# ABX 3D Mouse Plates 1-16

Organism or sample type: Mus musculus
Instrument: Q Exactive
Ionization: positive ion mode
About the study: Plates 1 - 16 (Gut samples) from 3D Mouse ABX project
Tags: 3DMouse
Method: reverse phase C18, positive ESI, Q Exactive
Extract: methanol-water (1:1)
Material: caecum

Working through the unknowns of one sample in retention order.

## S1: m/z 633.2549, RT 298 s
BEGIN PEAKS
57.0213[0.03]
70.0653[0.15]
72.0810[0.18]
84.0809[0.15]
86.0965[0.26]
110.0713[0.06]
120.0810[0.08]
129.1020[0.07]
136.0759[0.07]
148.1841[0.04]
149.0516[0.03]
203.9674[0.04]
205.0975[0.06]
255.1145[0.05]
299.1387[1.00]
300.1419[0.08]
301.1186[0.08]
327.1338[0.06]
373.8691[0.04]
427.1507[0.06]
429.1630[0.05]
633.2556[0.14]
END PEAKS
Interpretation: Ion formula probably C33H37N4O9+. The call may need more than this one scan. Estimated probability 0.64.
Annotated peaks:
m/z 633.2556 C33H37N4O9+ (precursor)
m/z 429.1630 C17H25N4O9+
m/z 427.1507 C22H23N2O7+
m/z 327.1338 C18H19N2O4+
m/z 301.1186 C16H17N2O4+
m/z 299.1387 C17H19N2O3+
m/z 205.0975 C11H13N2O2+
m/z 136.0759 C8H10NO+
m/z 129.1020 C6H13N2O+
m/z 120.0810 C8H10N+
m/z 110.0713 C5H8N3+
m/z 86.0965 C5H12N+
m/z 84.0809 C5H10N+
m/z 72.0810 C4H10N+
m/z 70.0653 C4H8N+

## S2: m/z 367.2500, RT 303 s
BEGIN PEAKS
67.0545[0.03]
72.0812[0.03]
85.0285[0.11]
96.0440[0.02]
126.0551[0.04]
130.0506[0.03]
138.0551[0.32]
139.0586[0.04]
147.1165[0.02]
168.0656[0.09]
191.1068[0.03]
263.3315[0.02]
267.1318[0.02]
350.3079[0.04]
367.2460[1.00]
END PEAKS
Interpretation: By mass alone: 147.1165 C11H15+, 138.0551 C7H8NO2+, 130.0506 C5H8NO3+, 126.0551 C6H8NO2+, 85.0285 C4H5O2+, 72.0812 C4H10N+, 67.0545 C5H7+. Formula: undetermined. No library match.

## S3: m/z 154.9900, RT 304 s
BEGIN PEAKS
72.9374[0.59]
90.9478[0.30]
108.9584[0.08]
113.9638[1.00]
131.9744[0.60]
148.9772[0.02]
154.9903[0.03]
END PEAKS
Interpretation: Likely inorganic or metal-containing ion. Estimated probability 0.80.

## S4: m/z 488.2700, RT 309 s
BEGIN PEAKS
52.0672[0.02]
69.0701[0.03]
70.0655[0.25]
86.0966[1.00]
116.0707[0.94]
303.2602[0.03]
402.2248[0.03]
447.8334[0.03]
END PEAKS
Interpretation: By mass alone: 116.0707 C5H10NO2+, 86.0966 C5H12N+, 70.0655 C4H8N+. Commonly read as 86.0966 (leucine or isoleucine immonium), 70.0655 (proline immonium), though other structures fit. Candidate ion formulas, none certain: C20H42NO12+ 0.81. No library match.

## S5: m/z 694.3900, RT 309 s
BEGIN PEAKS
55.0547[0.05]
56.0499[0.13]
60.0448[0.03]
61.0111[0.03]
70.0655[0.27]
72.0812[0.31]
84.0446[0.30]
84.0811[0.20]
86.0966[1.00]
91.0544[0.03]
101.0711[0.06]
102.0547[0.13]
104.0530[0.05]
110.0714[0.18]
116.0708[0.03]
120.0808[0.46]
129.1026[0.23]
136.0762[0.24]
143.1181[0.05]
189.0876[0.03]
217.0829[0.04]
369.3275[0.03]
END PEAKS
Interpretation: By mass alone: 136.0762 C8H10NO+, 129.1026 C6H13N2O+, 120.0808 C8H10N+, 110.0714 C5H8N3+, 102.0547 C4H8NO2+, 101.0711 C4H9N2O+, 86.0966 C5H12N+, 84.0811 C5H10N+, 84.0446 C4H6NO+, 72.0812 C4H10N+, 70.0655 C4H8N+, 56.0499 C3H6N+. Commonly read as 136.0762 (tyrosine immonium), 120.0808 (phenylalanine immonium), 110.0714 (histidine immonium), though other structures fit. Formula: undetermined. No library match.

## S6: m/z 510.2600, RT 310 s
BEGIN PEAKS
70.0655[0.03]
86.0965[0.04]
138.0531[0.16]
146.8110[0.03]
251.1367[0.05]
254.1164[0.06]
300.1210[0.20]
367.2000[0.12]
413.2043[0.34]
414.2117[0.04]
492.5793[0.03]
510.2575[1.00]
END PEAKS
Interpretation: Likely formula C26H37N3O6 ([M+Na]+, ion C26H37N3NaO6+). Estimated probability 0.77.
Annotated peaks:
m/z 510.2575 C26H37N3NaO6+ (precursor)
m/z 414.2117 C21H31N2NaO5+•
m/z 413.2043 C21H30N2NaO5+ loss of C5H7NO
m/z 367.2000 C20H28N2NaO3+
m/z 300.1210 C15H19NNaO4+
m/z 254.1164 C14H17NNaO2+
m/z 251.1367 C11H20N2NaO3+
m/z 138.0531 C5H9NNaO2+
m/z 86.0965 C5H12N+
m/z 70.0655 C4H8N+

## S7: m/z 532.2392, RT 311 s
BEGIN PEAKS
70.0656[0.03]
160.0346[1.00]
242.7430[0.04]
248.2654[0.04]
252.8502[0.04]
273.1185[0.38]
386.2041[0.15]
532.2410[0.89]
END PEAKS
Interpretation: Candidate ion formulas, none certain: C25H42NO7S2+ 0.19. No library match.

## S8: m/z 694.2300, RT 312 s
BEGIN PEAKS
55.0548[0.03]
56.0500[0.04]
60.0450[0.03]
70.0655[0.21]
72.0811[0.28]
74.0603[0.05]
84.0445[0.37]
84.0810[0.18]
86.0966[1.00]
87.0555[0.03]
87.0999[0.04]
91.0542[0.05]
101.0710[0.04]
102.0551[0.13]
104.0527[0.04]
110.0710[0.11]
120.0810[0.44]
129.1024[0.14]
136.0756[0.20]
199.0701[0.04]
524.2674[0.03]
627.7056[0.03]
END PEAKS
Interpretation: By mass alone: 136.0756 C8H10NO+, 129.1024 C6H13N2O+, 120.0810 C8H10N+, 110.0710 C5H8N3+, 102.0551 C4H8NO2+, 86.0966 C5H12N+, 84.0810 C5H10N+, 84.0445 C4H6NO+, 74.0603 C3H8NO+, 72.0811 C4H10N+, 70.0655 C4H8N+. Commonly read as 136.0756 (tyrosine immonium), 120.0810 (phenylalanine immonium), 86.0966 (leucine or isoleucine immonium), though other structures fit. Candidate ion formulas, none certain: C27H40N3O18+ 0.33. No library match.

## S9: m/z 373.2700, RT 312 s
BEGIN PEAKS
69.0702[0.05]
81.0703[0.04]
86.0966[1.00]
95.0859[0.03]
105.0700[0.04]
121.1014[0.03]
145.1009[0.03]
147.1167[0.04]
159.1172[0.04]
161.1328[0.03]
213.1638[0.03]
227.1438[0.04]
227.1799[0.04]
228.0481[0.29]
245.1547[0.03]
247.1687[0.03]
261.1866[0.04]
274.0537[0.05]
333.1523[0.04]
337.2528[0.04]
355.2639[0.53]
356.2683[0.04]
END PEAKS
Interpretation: Ion formula probably C19H37N2O5+. Estimated probability 0.52.
Annotated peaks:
m/z 86.0966 C5H12N+
m/z 69.0702 C5H9+

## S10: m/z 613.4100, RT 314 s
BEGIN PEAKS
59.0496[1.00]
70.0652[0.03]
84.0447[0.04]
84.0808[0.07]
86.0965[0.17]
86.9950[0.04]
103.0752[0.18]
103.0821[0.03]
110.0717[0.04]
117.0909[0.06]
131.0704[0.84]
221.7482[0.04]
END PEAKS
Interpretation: By mass alone: 131.0704 C6H11O3+, 117.0909 C6H13O2+, 103.0752 C5H11O2+, 86.0965 C5H12N+, 84.0808 C5H10N+, 59.0496 C3H7O+. Commonly read as 86.0965 (leucine or isoleucine immonium), though other structures fit. Formula: undetermined. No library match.

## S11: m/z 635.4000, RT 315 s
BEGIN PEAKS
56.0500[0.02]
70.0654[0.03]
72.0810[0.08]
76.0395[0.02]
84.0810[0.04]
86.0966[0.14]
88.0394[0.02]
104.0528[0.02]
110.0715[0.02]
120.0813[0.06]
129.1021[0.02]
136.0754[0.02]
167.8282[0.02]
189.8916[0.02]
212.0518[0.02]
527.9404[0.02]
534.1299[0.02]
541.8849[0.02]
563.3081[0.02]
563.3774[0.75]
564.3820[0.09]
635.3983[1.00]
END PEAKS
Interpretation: By mass alone: 120.0813 C8H10N+, 86.0966 C5H12N+, 72.0810 C4H10N+. Commonly read as 86.0966 (leucine or isoleucine immonium), though other structures fit. Formula: undetermined. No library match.

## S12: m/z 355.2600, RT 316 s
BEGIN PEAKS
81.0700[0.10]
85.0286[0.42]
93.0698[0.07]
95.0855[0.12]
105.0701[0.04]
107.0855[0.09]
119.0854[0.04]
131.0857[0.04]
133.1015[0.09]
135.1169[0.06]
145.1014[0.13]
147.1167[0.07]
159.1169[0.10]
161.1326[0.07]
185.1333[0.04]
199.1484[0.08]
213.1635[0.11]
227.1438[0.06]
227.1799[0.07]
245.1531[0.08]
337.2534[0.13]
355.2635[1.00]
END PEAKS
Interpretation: By mass alone: 161.1326 C12H17+, 159.1169 C12H15+, 147.1167 C11H15+, 145.1014 C11H13+, 135.1169 C10H15+, 133.1015 C10H13+, 131.0857 C10H11+, 119.0854 C9H11+, 107.0855 C8H11+, 105.0701 C8H9+, 95.0855 C7H11+, 93.0698 C7H9+, 85.0286 C4H5O2+, 81.0700 C6H9+. Formula: undetermined. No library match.

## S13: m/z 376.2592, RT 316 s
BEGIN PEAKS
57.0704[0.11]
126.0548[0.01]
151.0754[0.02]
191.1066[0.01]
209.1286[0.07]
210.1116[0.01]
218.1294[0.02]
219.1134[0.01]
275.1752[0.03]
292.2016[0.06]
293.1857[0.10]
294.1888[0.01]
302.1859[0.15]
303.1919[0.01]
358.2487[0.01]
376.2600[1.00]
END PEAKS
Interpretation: Likely CC(C)(C)C(=O)Nc1cc(NC(=O)C(C)(C)C)cc(NC(=O)C(C)(C)C)c1 (C21H33N3O3, [M+H]+). Class: Benzene and substituted derivatives. Estimated probability 0.76.
Annotated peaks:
m/z 376.2600 C21H34N3O3+ (precursor)
m/z 358.2487 C21H32N3O2+ loss of H2O
m/z 302.1859 C17H24N3O2+ loss of C4H10O
m/z 293.1857 C16H25N2O3+ loss of C5H9N
m/z 292.2016 C16H26N3O2+ from *Nc1cc(NC(=O)C(C)(C)C)cc(NC(=O)C(C)(C)C)c1
m/z 275.1752 C16H23N2O2+ from *c1cc(NC(=O)C(C)(C)C)cc(NC(=O)C(C)(C)C)c1
m/z 219.1134 C12H15N2O2+
m/z 218.1294 C12H16N3O+
m/z 209.1286 C11H17N2O2+
m/z 191.1066 C12H15O2+
m/z 151.0754 C9H11O2+
m/z 126.0548 C6H8NO2+
m/z 57.0704 C4H9+ from *C(C)(C)C
Structure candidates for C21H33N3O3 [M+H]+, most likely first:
CC(C)(C)C(=O)Nc1cc(NC(=O)C(C)(C)C)cc(NC(=O)C(C)(C)C)c1 0.76
something else 0.24

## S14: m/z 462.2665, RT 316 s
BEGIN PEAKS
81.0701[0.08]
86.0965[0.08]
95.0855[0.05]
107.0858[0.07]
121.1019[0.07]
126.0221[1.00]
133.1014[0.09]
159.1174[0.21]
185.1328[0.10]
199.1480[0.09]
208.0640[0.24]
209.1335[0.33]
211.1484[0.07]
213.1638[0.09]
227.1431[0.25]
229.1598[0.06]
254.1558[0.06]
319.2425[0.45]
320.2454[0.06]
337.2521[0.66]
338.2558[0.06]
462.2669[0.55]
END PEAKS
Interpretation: Ion formula probably C26H40NO4S+. Estimated probability 0.64.
Annotated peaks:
m/z 462.2669 C26H40NO4S+ (precursor)
m/z 337.2521 C24H33O+
m/z 319.2425 C24H31+
m/z 229.1598 C16H21O+
m/z 227.1431 C16H19O+
m/z 213.1638 C16H21+
m/z 211.1484 C16H19+
m/z 209.1335 C16H17+
m/z 208.0640 C7H14NO4S+
m/z 199.1480 C15H19+
m/z 185.1328 C14H17+
m/z 159.1174 C12H15+
m/z 133.1014 C10H13+
m/z 126.0221 C2H8NO3S+
m/z 121.1019 C9H13+
m/z 107.0858 C8H11+
m/z 95.0855 C7H11+
m/z 86.0965 C5H12N+
m/z 81.0701 C6H9+

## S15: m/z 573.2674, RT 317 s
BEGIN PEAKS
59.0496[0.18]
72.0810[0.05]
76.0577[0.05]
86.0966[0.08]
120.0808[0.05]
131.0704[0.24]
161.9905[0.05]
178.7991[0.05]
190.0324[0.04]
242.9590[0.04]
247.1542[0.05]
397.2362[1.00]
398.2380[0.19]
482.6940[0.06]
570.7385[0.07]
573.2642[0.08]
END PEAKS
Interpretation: Ion formula probably C29H42NaO10+. Estimated probability 0.51.
Annotated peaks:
m/z 573.2642 C29H42NaO10+ (precursor)
m/z 397.2362 C23H34NaO4+
m/z 247.1542 C12H23O5+
m/z 131.0704 C6H11O3+
m/z 59.0496 C3H7O+

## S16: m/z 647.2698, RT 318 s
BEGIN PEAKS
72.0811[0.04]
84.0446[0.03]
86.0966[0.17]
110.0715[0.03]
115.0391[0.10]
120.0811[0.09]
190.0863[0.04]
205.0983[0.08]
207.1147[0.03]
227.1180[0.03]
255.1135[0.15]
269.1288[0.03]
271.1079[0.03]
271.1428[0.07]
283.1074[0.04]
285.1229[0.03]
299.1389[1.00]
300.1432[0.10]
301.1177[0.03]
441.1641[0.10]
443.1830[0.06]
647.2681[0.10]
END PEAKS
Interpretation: By mass alone: 120.0811 C8H10N+, 115.0391 C5H7O3+, 86.0966 C5H12N+. Commonly read as 86.0966 (leucine or isoleucine immonium), though other structures fit. Formula: undetermined. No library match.

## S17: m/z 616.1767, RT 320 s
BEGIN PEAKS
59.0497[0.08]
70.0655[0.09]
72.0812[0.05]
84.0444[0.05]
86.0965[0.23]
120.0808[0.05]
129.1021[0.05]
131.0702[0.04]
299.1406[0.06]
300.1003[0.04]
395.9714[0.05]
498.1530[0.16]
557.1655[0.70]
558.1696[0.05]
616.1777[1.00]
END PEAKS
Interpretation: By mass alone: 131.0702 C6H11O3+, 129.1021 C6H13N2O+, 120.0808 C8H10N+, 86.0965 C5H12N+, 84.0444 C4H6NO+, 72.0812 C4H10N+, 70.0655 C4H8N+, 59.0497 C3H7O+. Commonly read as 86.0965 (leucine or isoleucine immonium), though other structures fit. Formula: undetermined. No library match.

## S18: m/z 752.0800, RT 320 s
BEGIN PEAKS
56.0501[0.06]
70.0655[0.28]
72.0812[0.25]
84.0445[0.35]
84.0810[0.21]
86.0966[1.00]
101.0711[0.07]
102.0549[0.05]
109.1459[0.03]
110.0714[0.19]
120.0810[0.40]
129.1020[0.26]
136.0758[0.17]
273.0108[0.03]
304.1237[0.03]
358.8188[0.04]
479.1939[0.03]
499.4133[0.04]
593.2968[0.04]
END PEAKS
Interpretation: By mass alone: 136.0758 C8H10NO+, 120.0810 C8H10N+, 110.0714 C5H8N3+, 101.0711 C4H9N2O+, 86.0966 C5H12N+, 84.0810 C5H10N+, 84.0445 C4H6NO+, 72.0812 C4H10N+, 70.0655 C4H8N+, 56.0501 C3H6N+. Commonly read as 136.0758 (tyrosine immonium), 120.0810 (phenylalanine immonium), 110.0714 (histidine immonium), though other structures fit. Formula: undetermined. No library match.

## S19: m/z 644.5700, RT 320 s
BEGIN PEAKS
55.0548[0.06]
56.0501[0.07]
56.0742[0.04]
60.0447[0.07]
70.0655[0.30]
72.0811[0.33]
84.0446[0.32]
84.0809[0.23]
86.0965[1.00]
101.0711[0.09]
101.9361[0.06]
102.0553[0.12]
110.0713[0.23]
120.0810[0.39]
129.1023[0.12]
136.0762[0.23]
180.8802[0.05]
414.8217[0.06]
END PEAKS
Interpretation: By mass alone: 136.0762 C8H10NO+, 129.1023 C6H13N2O+, 120.0810 C8H10N+, 110.0713 C5H8N3+, 102.0553 C4H8NO2+, 101.0711 C4H9N2O+, 86.0965 C5H12N+, 84.0809 C5H10N+, 84.0446 C4H6NO+, 72.0811 C4H10N+, 70.0655 C4H8N+, 60.0447 C2H6NO+, 56.0501 C3H6N+, 55.0548 C4H7+. Commonly read as 136.0762 (tyrosine immonium), 120.0810 (phenylalanine immonium), 110.0713 (histidine immonium), though other structures fit. Candidate ion formulas, none certain: C40H74N3O3+ 0.10. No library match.

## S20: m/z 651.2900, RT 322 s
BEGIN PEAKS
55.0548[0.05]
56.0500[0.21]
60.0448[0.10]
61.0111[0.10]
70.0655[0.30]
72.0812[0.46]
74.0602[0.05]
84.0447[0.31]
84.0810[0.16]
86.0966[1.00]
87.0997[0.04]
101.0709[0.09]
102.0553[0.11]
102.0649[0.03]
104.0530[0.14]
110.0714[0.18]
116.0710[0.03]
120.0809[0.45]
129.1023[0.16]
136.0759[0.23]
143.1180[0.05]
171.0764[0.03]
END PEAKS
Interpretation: By mass alone: 136.0759 C8H10NO+, 129.1023 C6H13N2O+, 120.0809 C8H10N+, 110.0714 C5H8N3+, 102.0553 C4H8NO2+, 101.0709 C4H9N2O+, 86.0966 C5H12N+, 84.0810 C5H10N+, 84.0447 C4H6NO+, 74.0602 C3H8NO+, 72.0812 C4H10N+, 70.0655 C4H8N+, 60.0448 C2H6NO+, 56.0500 C3H6N+. Commonly read as 136.0759 (tyrosine immonium), 120.0809 (phenylalanine immonium), 110.0714 (histidine immonium), though other structures fit. Formula: undetermined. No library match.

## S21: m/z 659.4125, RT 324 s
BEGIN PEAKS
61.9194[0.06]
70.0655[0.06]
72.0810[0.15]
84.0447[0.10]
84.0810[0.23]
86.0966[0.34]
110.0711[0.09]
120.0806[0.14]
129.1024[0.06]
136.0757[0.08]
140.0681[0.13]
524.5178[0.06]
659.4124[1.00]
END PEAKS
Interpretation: By mass alone: 136.0757 C8H10NO+, 129.1024 C6H13N2O+, 120.0806 C8H10N+, 110.0711 C5H8N3+, 86.0966 C5H12N+, 84.0810 C5H10N+, 84.0447 C4H6NO+, 72.0810 C4H10N+, 70.0655 C4H8N+. Commonly read as 136.0757 (tyrosine immonium), 120.0806 (phenylalanine immonium), 110.0711 (histidine immonium), though other structures fit. Formula: undetermined. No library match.

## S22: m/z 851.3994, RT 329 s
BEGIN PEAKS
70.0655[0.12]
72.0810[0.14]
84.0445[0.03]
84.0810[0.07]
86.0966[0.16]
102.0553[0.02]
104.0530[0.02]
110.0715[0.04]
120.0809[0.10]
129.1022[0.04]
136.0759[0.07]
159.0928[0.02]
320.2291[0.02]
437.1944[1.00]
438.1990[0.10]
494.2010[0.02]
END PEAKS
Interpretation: By mass alone: 136.0759 C8H10NO+, 120.0809 C8H10N+, 86.0966 C5H12N+, 84.0810 C5H10N+, 72.0810 C4H10N+, 70.0655 C4H8N+. Commonly read as 86.0966 (leucine or isoleucine immonium), though other structures fit. Formula: undetermined. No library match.
